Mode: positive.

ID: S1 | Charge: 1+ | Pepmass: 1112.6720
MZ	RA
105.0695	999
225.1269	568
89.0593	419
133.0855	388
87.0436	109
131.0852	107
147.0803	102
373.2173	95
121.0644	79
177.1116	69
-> Ion formula probably C58H98NO19+. Eluted at 9.6 min.
Fragment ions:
87.0436 C4H7O2+
89.0593 C4H9O2+
105.0695 C8H9+
121.0644 C8H9O+
131.0852 C10H11+
133.0855 C6H13O3+
147.0803 C10H11O+
177.1116 C8H17O4+
225.1269 C16H17O+

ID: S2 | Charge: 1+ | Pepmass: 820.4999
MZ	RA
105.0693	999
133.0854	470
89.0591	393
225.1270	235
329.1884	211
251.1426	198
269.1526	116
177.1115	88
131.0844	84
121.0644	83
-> By mass alone: 133.0854 C6H13O3+, 121.0644 C8H9O+, 105.0693 C8H9+, 89.0591 C4H9O2+. No confident formula. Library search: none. Eluted at 10.3 min.

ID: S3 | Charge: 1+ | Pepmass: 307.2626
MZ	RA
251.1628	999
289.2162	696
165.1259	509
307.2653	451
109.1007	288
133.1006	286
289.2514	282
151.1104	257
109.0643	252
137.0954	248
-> Composition C20H35O2+; not identified further. Eluted at 10.4 min.
Fragment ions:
109.0643 C7H9O+
109.1007 C8H13+
133.1006 C10H13+
137.0954 C9H13O+
151.1104 C10H15O+
165.1259 C11H17O+
289.2514 C20H33O+
307.2653 C20H35O2+ precursor

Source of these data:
Source given for the study: environmental samples
MS platform: LTQ Orbitrap Elite
Setting: coastal pier, diel sampling
Method: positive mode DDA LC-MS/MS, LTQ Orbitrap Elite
Material: seawater dissolved organic matter
Extract: PPL solid-phase extraction
Dataset: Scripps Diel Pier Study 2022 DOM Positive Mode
